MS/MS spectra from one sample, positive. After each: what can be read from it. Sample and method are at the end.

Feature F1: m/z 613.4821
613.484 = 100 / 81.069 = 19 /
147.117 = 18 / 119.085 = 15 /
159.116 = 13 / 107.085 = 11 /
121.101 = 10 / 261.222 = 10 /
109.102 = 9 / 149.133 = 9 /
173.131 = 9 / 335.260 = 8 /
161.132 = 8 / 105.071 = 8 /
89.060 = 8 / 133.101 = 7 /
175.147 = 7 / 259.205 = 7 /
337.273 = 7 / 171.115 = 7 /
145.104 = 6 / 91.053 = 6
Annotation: Ion C39H65O5+, likely [M+H]+ of C39H64O5; structure open. Likely class: Glycerolipids. RT = 23.0 min.
Annotated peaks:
  81.069: C6H9+
  91.053: C7H7+
  107.085: C8H11+
  119.085: C9H11+
  121.101: C9H13+
  133.101: C10H13+
  147.117: C11H15+
  149.133: C11H17+
  161.132: C12H17+
  259.205: C18H27O+
  337.273: C21H37O3+
  613.484: C39H65O5+ precursor

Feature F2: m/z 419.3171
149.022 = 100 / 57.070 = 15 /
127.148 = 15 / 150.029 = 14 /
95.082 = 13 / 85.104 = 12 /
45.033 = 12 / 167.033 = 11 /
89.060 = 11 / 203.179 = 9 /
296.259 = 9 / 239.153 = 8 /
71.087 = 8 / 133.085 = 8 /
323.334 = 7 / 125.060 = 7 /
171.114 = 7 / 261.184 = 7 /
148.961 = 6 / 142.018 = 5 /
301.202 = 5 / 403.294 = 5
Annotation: Low-mass fragments fit 150.029 C6H4N3O2+, 127.148 C9H19+, 125.060 C7H9O2+, 89.060 C4H9O2+, 57.070 C4H9+, 45.033 C2H5O+. Candidate ion formulas, none certain: C23H47O4S+ (49% of fragment height). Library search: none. RT = 23.1 min

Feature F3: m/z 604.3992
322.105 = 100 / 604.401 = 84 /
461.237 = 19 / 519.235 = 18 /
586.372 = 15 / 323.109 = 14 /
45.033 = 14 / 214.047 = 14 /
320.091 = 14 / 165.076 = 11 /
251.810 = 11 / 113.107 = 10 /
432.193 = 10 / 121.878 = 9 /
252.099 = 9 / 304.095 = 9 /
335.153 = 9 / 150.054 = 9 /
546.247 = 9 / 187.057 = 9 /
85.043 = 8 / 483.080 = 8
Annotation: Low-mass fragments fit 113.107 C6H13N2+, 45.033 C2H5O+. No formula scored well. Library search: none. RT = 23.3 min

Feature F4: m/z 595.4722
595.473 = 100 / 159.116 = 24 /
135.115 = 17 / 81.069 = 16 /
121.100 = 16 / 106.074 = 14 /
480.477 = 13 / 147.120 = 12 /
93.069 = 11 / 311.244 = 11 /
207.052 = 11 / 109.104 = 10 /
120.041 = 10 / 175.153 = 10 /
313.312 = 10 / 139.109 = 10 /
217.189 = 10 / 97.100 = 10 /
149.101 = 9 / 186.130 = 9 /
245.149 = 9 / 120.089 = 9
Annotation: The ion is C39H63O4+. A better scan would help confirm this. RT = 23.2 min

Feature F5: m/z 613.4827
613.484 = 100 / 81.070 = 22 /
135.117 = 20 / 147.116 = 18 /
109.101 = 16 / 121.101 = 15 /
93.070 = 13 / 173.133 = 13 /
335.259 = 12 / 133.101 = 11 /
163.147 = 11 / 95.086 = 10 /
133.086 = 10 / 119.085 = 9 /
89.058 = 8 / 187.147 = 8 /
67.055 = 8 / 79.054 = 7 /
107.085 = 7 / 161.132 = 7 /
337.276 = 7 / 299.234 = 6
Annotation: Ion C39H65O5+, likely [M+H]+ of C39H64O5; structure open. Likely class: Glycerolipids. RT = 23.0 min.
Annotated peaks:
  67.055: C5H7+
  79.054: C6H7+
  81.070: C6H9+
  93.070: C7H9+
  95.086: C7H11+
  107.085: C8H11+
  109.101: C8H13+
  119.085: C9H11+
  121.101: C9H13+
  133.101: C10H13+
  135.117: C10H15+
  161.132: C12H17+
  163.147: C12H19+
  173.133: C13H17+
  187.147: C14H19+
  335.259: C21H35O3+
  613.484: C39H65O5+ precursor

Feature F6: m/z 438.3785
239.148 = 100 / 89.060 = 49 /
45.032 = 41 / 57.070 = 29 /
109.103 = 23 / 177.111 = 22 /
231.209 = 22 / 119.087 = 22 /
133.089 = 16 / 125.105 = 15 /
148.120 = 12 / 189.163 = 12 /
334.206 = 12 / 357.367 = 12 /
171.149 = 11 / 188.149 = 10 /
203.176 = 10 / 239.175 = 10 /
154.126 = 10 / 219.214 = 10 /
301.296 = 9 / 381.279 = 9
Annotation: Best ion formula, uncertain: C23H52NO6+. A better scan would help confirm this. RT = 23.1 min.
Ranked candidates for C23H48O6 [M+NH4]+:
  2-[2-[2-[2-(2-tridecoxyethoxy)ethoxy]ethoxy]ethoxy]ethanol, CCCCCCCCCCCCCOCCOCCOCCOCCOCCO 0.24
  not listed 0.76
Annotated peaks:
  57.070: C4H9+
  189.163: C14H21+
  239.148: C10H23O6+ (C13H29N lost)

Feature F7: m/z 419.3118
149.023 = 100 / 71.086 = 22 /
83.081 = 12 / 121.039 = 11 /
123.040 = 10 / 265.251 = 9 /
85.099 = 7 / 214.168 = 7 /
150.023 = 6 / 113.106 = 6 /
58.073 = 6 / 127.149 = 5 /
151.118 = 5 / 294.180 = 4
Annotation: The ion is C24H44NaO4+. RT = 23.1 min

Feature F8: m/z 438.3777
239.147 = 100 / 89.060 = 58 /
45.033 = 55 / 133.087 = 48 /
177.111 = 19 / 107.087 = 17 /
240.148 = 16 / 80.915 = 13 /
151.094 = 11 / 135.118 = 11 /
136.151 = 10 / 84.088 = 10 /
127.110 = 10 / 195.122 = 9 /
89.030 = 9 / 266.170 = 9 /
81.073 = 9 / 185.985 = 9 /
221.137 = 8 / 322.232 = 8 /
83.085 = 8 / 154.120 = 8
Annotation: Best ion formula, uncertain: C23H52NO6+. RT = 23.1 min.
Annotated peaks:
  45.033: C2H5O+
  83.085: C6H11+
  195.122: C8H19O5+
  239.147: C10H23O6+ (C13H29N lost)

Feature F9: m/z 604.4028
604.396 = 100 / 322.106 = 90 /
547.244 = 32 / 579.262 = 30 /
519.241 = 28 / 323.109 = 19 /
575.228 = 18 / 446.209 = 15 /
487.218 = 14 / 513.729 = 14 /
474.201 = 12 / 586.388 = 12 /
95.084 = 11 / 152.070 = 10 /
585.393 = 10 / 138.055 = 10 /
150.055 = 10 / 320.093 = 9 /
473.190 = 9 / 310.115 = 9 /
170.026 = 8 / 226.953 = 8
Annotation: Low-mass fragments fit 138.055 C7H8NO2+. No formula scored well. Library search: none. RT = 23.0 min

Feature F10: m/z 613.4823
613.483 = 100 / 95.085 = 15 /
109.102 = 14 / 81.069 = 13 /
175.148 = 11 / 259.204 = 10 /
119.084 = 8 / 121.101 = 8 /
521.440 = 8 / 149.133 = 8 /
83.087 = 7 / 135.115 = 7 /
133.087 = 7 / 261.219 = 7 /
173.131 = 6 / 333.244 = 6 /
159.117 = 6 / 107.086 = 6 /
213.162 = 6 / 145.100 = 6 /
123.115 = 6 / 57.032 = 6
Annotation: Best ion formula, uncertain: C39H65O5+. RT = 22.9 min

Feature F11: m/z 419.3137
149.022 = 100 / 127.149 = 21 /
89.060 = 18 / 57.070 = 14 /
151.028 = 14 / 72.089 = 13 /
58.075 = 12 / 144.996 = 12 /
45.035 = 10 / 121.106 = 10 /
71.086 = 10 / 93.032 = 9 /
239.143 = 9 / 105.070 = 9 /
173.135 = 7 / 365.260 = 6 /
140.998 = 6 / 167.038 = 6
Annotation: Ion C26H43O4+, likely [M+H]+ of C26H42O4; structure open. RT = 23.3 min.
Ranked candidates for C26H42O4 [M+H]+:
  Diisononyl phthalate, CC(C)CCCCCCOC(=O)c1ccccc1C(=O)OCCCCCCC(C)C 0.13
  Maxacalcitol, C=C1C(=CC=C2CCCC3(C)C2CCC3C(C)OCCC(C)(C)O)CC(O)CC1O 0.07
  Octyl decyl phthalate, CCCCCCCCCCOC(=O)c1ccccc1C(=O)OCCCCCCCC 0.05
  not listed 0.75
Annotated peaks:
  57.070: C4H9+
  71.086: C5H11+
  105.070: C8H9+
  149.022: C8H5O3+

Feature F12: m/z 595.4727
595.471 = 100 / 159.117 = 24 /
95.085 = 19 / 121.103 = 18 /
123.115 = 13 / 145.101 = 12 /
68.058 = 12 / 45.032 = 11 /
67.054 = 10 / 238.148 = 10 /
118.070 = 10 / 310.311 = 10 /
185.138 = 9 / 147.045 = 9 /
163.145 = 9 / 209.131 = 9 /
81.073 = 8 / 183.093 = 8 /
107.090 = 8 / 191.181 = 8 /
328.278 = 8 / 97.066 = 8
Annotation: Best ion formula, uncertain: C39H63O4+. A better scan would help confirm this. RT = 23.1 min

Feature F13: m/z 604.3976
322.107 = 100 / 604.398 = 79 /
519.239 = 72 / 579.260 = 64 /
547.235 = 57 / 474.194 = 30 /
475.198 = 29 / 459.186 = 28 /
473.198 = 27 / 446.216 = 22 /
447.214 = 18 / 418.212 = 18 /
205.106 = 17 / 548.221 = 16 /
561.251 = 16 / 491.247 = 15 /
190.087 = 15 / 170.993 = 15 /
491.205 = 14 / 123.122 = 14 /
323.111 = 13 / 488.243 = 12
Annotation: No formula scored well. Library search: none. RT = 23.0 min

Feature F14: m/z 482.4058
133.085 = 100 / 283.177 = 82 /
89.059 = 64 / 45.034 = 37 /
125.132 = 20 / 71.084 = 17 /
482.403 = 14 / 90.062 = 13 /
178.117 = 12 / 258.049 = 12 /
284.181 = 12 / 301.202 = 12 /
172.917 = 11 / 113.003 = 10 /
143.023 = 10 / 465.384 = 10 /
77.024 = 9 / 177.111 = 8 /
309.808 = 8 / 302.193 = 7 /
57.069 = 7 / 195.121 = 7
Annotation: Ion C25H56NO7+, likely [M+NH4]+ of C25H52O7; structure open. Likely class: Organooxygen compounds. A better scan would help confirm this. RT = 23.1 min.
Ranked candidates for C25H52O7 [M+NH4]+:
  CCCCCCCCCCCCCOCCOCCOCCOCCOCCOCCO 0.22
  CCCCCCCCCCCC(C)OCCOCCOCCOCCOCCOCCO (in silico) 0.05
  not listed 0.73
Annotated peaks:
  45.034: C2H5O+
  125.132: C9H17+
  482.403: C25H56NO7+ precursor

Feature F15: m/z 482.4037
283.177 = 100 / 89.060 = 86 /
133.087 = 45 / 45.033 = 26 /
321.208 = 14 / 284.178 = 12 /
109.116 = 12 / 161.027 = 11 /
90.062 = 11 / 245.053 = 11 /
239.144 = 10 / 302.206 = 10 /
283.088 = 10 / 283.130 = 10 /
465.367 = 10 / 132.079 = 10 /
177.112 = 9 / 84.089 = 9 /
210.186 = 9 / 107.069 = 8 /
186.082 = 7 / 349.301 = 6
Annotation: The ion is C25H56NO7+. A better scan would help confirm this. RT = 23.1 min

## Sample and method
Organism or sample type: Nepenthes x ventrata
Acquired on: Bruker Daltonics maXis series
Preparation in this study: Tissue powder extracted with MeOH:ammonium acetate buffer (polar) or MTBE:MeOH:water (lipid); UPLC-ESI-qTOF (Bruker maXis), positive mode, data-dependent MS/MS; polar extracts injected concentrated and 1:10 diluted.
Time: 72 h
Material: pitcher tissue
Method: concentrated injection, positive mode
Extract: polar (methanol buffer)
Treatment: untreated (no prey)
Data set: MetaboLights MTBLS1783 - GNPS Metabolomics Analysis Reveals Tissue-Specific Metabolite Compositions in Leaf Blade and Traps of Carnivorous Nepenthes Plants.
